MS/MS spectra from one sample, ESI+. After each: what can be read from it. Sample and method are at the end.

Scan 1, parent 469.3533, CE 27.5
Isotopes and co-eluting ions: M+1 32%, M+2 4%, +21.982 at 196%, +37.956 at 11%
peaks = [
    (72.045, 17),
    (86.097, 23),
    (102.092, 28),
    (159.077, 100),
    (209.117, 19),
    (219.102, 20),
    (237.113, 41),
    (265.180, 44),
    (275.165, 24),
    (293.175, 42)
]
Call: Ion formula probably C28H45N4O2+. A better scan would help confirm this. Estimated probability 0.85. tR 1.0 min.
Assigned peaks: 275.165 C15H21N3O2+• | 265.180 C14H23N3O2+• | 219.102 C11H13N3O2+• | 209.117 C10H15N3O2+• | 102.092 C5H12NO+ | 86.097 C5H12N+ | 72.045 C3H6NO+

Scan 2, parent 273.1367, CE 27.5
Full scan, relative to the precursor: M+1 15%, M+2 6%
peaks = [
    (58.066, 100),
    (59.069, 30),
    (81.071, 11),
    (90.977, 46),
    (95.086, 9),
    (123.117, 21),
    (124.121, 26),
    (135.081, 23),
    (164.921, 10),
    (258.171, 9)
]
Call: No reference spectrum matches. No confident formula. Fragments with one fitting formula: 135.081 C9H11O+, 123.117 C9H15+, 95.086 C7H11+, 81.071 C6H9+. tR 1.0 min.

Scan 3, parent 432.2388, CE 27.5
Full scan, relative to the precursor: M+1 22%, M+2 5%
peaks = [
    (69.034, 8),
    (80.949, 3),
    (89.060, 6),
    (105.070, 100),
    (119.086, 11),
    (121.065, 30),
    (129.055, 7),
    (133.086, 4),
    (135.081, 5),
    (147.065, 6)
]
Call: Ion formula probably C24H34NO6+. Estimated probability 0.85. tR 1.0 min.
Assigned peaks: 147.065 C6H11O4+ | 135.081 C9H11O+ | 129.055 C6H9O3+ | 121.065 C8H9O+ | 119.086 C9H11+ | 105.070 C8H9+ | 69.034 C4H5O+

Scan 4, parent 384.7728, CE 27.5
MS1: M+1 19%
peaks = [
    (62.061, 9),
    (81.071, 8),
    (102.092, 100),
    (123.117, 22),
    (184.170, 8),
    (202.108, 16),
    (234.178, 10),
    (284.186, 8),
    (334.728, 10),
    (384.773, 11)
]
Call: Reads as multiply charged ion. This ion alone may not settle the call. Estimated probability 0.90. tR 1.0 min.

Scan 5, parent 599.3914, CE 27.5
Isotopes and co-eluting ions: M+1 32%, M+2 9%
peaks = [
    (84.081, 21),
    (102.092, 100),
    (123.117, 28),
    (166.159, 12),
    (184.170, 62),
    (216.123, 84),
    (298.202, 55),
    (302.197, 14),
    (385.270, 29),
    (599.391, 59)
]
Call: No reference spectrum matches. Ranked ion formulas (unconfirmed): C31H55N2O9+ (score 0.74, explains 100%). Under C31H55N2O9+: assigned ions: 385.270 C20H37N2O5+, 302.197 C15H28NO5+, 298.202 C16H28NO4+, 216.123 C10H18NO4+, 184.170 C11H22NO+, 166.159 C11H20N+, 123.117 C9H15+, 102.092 C5H12NO+, 84.081 C5H10N+. tR 0.9 min.

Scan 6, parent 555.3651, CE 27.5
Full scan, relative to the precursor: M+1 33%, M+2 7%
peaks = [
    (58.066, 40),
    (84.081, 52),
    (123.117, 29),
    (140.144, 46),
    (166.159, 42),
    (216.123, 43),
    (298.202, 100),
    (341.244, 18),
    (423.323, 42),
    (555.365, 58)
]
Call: Ion C29H51N2O8+, likely [M+H]+ of C29H50N2O8; structure open. Estimated probability 0.89. tR 0.9 min.
Assigned peaks: 555.365 precursor | 423.323 C24H43N2O4+ | 341.244 C18H33N2O4+ | 298.202 C16H28NO4+ | 216.123 C10H18NO4+ | 166.159 C11H20N+ | 140.144 C9H18N+ | 123.117 C9H15+ | 84.081 C5H10N+ | 58.066 C3H8N+

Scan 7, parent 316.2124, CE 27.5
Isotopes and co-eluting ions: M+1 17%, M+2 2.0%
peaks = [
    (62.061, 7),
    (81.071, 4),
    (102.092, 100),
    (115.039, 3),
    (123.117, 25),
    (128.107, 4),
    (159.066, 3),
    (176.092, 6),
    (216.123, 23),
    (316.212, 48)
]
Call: Tentatively COC(=O)CCC(=O)OCCN1C(C)(C)CC(O)CC1(C)C (C16H29NO5, [M+H]+). Class: Fatty Acyls. Estimated probability 0.61. tR 0.9 min.
Structure candidates for C16H29NO5 [M+H]+, most likely first: COC(=O)CCC(=O)OCCN1C(C)(C)CC(O)CC1(C)C (61%) | C=C(CC(=O)OC)OOCCN1C(C)(C)CC(O)CC1(C)C (7%) | COC(=O)CCC(=O)OCCN1C(C)(C)CCC(O)C1(C)C (5%) | other (27%)
Assigned peaks: 316.212 precursor | 216.123 C10H18NO4+ | 176.092 C7H14NO4+ | 123.117 C9H15+ | 102.092 C5H12NO+ | 62.061 C2H8NO+

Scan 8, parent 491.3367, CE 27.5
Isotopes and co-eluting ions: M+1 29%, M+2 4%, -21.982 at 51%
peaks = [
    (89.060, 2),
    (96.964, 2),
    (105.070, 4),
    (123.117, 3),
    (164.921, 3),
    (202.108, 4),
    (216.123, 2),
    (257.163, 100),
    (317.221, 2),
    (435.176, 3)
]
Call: Ion formula probably C28H44N4NaO2+. Estimated probability 0.83. tR 1.0 min.
Assigned peaks: 257.163 C14H22N2NaO+ | 105.070 C8H9+

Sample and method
Source: Homo sapiens
Instrument: Thermo Q Exactive Orbitrap
Extract: acetonitrile phase (polar lipids)
Clinical group: healthy
Material: adipose tissue
Run details: sample source: Abdominal WAT; extraction phase: ACN; chromatography: Reversed phase; Thermo Accucore C18 (150 x 2.1mm,2.6um)
Dataset: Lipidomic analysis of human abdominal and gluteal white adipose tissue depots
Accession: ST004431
